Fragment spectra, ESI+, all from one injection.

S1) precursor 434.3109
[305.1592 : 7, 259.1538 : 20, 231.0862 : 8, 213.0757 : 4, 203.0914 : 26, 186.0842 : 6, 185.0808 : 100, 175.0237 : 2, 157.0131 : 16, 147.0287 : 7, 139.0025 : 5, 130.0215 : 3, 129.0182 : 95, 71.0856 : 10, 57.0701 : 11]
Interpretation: C22H44NO7+; most likely C22H40O7 as [M+NH4]+. No structure assigned. RT 8.2 min.
Possible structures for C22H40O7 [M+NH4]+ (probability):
CCCCCCCCOC(=O)CC(O)(CC(=O)OCCCC)C(=O)OCCCC: 0.13
CCCCOC(=O)CC(O)(CC(=O)OCCCC)C(=O)OCC(CC)CCCC: 0.06
CCCCOC(=O)CC(O)(CC(=O)OCC(CC)CCCC)C(=O)OCCCC: 0.05
something else: 0.76
Fragment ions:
57.0701 = C4H9+
71.0856 = C5H11+
129.0182 = C5H5O4+
147.0287 = C5H7O5+
157.0131 = C6H5O5+
185.0808 = C9H13O4+
203.0914 = C9H15O5+
213.0757 = C10H13O5+
231.0862 = C10H15O6+
259.1538 = C13H23O5+
305.1592 = C14H25O7+

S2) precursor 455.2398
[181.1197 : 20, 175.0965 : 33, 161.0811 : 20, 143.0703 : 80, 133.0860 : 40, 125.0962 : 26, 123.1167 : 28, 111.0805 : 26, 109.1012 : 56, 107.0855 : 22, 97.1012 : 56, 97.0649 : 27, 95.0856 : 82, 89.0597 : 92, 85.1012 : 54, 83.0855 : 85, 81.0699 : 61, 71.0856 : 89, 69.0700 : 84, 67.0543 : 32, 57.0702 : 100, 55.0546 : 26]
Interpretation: C22H40KO7+; most likely C22H40O7 as [M+K]+. No structure assigned. This ion alone may not settle the call. RT 8.2 min.
Fragment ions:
55.0546 = C4H7+
57.0702 = C4H9+
67.0543 = C5H7+
69.0700 = C5H9+
71.0856 = C5H11+
81.0699 = C6H9+
83.0855 = C6H11+
85.1012 = C6H13+
89.0597 = C4H9O2+
95.0856 = C7H11+
97.0649 = C6H9O+
97.1012 = C7H13+
107.0855 = C8H11+
109.1012 = C8H13+
111.0805 = C7H11O+
123.1167 = C9H15+
125.0962 = C8H13O+
133.0860 = C6H13O3+
143.0703 = C7H11O3+
161.0811 = C7H13O4+
175.0965 = C8H15O4+

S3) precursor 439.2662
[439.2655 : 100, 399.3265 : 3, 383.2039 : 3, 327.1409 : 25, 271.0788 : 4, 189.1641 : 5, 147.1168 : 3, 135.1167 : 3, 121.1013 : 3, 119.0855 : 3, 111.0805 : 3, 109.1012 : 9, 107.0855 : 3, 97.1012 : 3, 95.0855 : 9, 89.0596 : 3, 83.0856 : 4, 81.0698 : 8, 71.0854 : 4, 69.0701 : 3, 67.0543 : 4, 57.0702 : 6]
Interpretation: C22H40NaO7+; most likely C22H40O7 as [M+Na]+. No structure assigned. Likely class: Carboxylic acids and derivatives. A better scan would help confirm this. RT 8.4 min.
Possible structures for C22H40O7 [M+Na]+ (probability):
CCCCOC(=O)CC(O)(CC(=O)OCC(CC)CCCC)C(=O)OCCCC: 0.40
CCCCOC(=O)CC(O)(CC(=O)OCCCC)C(=O)OCC(CC)CCCC: 0.08
CCCCCCCCOC(=O)CC(O)(CC(=O)OCCCC)C(=O)OCCCC: 0.06
something else: 0.46
Fragment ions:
57.0702 = C4H9+
67.0543 = C5H7+
69.0701 = C5H9+
71.0854 = C5H11+
81.0698 = C6H9+
83.0856 = C6H11+
89.0596 = C4H9O2+
95.0855 = C7H11+
97.1012 = C7H13+
107.0855 = C8H11+
109.1012 = C8H13+
111.0805 = C7H11O+
119.0855 = C9H11+
121.1013 = C9H13+
135.1167 = C10H15+
147.1168 = C11H15+
189.1641 = C14H21+
271.0788 = C10H16NaO7+
327.1409 = C14H24NaO7+
383.2039 = C18H32NaO7+ loss of C4H8
439.2655 = C22H40NaO7+ precursor

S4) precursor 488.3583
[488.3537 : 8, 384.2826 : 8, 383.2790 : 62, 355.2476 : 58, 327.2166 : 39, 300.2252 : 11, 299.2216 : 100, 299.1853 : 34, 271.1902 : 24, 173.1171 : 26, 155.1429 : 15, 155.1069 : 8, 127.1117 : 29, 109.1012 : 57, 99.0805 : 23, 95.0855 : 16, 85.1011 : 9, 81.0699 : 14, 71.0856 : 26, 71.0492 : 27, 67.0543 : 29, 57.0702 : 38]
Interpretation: Ion formula probably C26H50NO7+. RT 8.5 min.
Fragment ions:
57.0702 = C4H9+
67.0543 = C5H7+
71.0492 = C4H7O+
71.0856 = C5H11+
81.0699 = C6H9+
85.1011 = C6H13+
95.0855 = C7H11+
99.0805 = C6H11O+
109.1012 = C8H13+
127.1117 = C8H15O+
155.1069 = C9H15O2+
155.1429 = C10H19O+
173.1171 = C9H17O3+
271.1902 = C15H27O4+
299.1853 = C16H27O5+
299.2216 = C17H31O4+
327.2166 = C18H31O5+
355.2476 = C20H35O5+
383.2790 = C22H39O5+
488.3537 = C26H50NO7+ precursor

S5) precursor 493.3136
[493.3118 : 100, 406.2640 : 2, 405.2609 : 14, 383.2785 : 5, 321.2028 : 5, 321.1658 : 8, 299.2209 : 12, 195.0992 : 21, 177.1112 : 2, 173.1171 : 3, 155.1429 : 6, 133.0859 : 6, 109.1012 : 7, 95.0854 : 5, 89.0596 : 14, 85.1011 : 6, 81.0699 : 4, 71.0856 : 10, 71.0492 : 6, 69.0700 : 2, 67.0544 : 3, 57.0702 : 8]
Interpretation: Tentative formulas, best first: C26H46NaO7+ (score 0.20, explains 89%). Fragments with one fitting formula: 173.1171 C9H17O3+, 155.1429 C10H19O+, 133.0859 C6H13O3+, 109.1012 C8H13+, 95.0854 C7H11+, 89.0596 C4H9O2+, 85.1011 C6H13+, 81.0699 C6H9+, 71.0856 C5H11+, 71.0492 C4H7O+, 69.0700 C5H9+, 67.0544 C5H7+, 57.0702 C4H9+. Often a marker: 133.0859 (polyethylene glycol unit), 89.0596 (polyethylene glycol unit); isomers are possible. RT 8.6 min.

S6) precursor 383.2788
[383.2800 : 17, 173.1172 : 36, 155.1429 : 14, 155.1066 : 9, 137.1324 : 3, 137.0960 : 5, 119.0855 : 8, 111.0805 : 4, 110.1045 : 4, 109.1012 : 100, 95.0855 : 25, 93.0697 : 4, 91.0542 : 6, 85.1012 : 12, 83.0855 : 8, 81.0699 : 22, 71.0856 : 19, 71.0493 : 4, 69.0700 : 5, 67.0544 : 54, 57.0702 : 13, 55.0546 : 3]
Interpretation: Ion formula probably C22H39O5+. This spectrum alone may not be enough to confirm it. RT 8.6 min.
Fragment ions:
57.0702 = C4H9+
67.0544 = C5H7+
69.0700 = C5H9+
71.0856 = C5H11+
81.0699 = C6H9+
83.0855 = C6H11+
85.1012 = C6H13+
91.0542 = C7H7+
95.0855 = C7H11+
109.1012 = C8H13+
119.0855 = C9H11+
137.0960 = C9H13O+
155.1066 = C9H15O2+
155.1429 = C10H19O+
173.1172 = C9H17O3+
383.2800 = C22H39O5+ precursor

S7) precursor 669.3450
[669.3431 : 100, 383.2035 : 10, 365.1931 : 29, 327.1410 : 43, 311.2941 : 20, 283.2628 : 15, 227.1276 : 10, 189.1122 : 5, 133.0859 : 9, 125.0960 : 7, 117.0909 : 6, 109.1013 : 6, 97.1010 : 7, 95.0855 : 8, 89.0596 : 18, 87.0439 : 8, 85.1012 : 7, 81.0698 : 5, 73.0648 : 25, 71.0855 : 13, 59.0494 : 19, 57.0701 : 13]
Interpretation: Tentative formulas, best first: C32H54NaO13+ (score 0.28, explains 100%). Fragments with one fitting formula: 133.0859 C6H13O3+, 125.0960 C8H13O+, 117.0909 C6H13O2+, 109.1013 C8H13+, 97.1010 C7H13+, 95.0855 C7H11+, 89.0596 C4H9O2+, 87.0439 C4H7O2+, 85.1012 C6H13+, 81.0698 C6H9+, 73.0648 C4H9O+, 71.0855 C5H11+, 59.0494 C3H7O+, 57.0701 C4H9+. Often a marker: 133.0859 (polyethylene glycol unit), 89.0596 (polyethylene glycol unit); isomers are possible. RT 8.7 min.

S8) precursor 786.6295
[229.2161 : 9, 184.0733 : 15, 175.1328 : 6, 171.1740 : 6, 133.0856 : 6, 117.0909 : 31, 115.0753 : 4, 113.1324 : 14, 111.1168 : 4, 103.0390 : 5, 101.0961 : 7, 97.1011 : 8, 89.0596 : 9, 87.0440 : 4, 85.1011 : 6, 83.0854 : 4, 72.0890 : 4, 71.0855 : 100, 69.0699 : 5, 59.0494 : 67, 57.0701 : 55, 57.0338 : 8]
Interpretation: C41H88NO12+; most likely C41H84O12 as [M+NH4]+. No structure assigned. Likely class: Organooxygen compounds. RT 9.2 min.
Possible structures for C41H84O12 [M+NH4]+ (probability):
CCCCCCCCOCC(C)OCC(C)OCC(C)OCC(C)OCC(C)OCC(C)OCC(C)OCC(C)OCC(C)OCC(C)OCC(C)O (in silico): 0.15
something else: 0.85
Fragment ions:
57.0338 = C3H5O+
57.0701 = C4H9+
59.0494 = C3H7O+
69.0699 = C5H9+
71.0855 = C5H11+
83.0854 = C6H11+
85.1011 = C6H13+
87.0440 = C4H7O2+
97.1011 = C7H13+
101.0961 = C6H13O+
103.0390 = C4H7O3+
111.1168 = C8H15+
113.1324 = C8H17+
117.0909 = C6H13O2+
171.1740 = C11H23O+
175.1328 = C9H19O3+
184.0733 = C9H12O4+•
229.2161 = C14H29O2+

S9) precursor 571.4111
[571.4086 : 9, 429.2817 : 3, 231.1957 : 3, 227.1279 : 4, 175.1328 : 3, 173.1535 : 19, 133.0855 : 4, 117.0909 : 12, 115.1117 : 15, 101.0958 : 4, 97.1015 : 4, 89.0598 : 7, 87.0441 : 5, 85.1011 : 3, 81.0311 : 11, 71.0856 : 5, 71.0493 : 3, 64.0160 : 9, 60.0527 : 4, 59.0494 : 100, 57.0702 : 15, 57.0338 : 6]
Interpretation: Tentative formulas, best first: C34H55N2O5+ (score 0.26, explains 88%). Fragments with one fitting formula: 173.1535 C10H21O2+, 117.0909 C6H13O2+, 115.1117 C7H15O+, 89.0598 C4H9O2+, 71.0856 C5H11+, 59.0494 C3H7O+, 57.0702 C4H9+, 57.0338 C3H5O+. RT 9.4 min.

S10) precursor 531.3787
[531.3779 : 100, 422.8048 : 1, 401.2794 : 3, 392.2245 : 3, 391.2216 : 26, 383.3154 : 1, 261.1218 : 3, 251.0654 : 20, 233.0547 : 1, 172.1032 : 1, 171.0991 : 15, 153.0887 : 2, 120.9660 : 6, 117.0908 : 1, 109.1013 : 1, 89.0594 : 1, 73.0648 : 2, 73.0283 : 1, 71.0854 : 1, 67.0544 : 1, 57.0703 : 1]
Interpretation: Tentative formulas, best first: C27H57NaO6P+ (score 0.14, explains 83%). Fragments with one fitting formula: 73.0648 C4H9O+, 57.0703 C4H9+. RT 9.5 min.

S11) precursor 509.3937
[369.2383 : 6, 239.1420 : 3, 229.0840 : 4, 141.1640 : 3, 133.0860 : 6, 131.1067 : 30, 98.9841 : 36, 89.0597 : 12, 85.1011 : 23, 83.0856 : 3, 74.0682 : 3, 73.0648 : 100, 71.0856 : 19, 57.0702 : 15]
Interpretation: Fragments with one fitting formula: 133.0860 C6H13O3+, 131.1067 C7H15O2+, 89.0597 C4H9O2+, 85.1011 C6H13+, 73.0648 C4H9O+, 71.0856 C5H11+, 57.0702 C4H9+. RT 9.5 min.

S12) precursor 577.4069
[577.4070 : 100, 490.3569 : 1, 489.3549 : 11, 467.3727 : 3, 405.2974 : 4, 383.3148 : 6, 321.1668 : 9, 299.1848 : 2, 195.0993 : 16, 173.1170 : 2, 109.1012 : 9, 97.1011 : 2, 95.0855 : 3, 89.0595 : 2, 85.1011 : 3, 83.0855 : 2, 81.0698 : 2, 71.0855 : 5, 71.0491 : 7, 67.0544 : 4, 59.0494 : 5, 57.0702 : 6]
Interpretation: Ion formula probably C32H58NaO7+. RT 9.9 min.
Fragment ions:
57.0702 = C4H9+
59.0494 = C3H7O+
67.0544 = C5H7+
71.0491 = C4H7O+
71.0855 = C5H11+
81.0698 = C6H9+
83.0855 = C6H11+
85.1011 = C6H13+
95.0855 = C7H11+
97.1011 = C7H13+
109.1012 = C8H13+
173.1170 = C9H17O3+
195.0993 = C9H16NaO3+
299.1848 = C16H27O5+
321.1668 = C16H26NaO5+
383.3148 = C23H43O4+
405.2974 = C23H42NaO4+
467.3727 = C28H51O5+
489.3549 = C28H50NaO5+ loss of C4H8O2
577.4070 = C32H58NaO7+ precursor

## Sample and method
Source given for the study: built environment
MS platform: Q Exactive
Method: C18 positive ESI Q Exactive Plus
Surface location: garbage_can
Material: metal surface swab
Extract: 50% ethanol
Setting: research building
Study: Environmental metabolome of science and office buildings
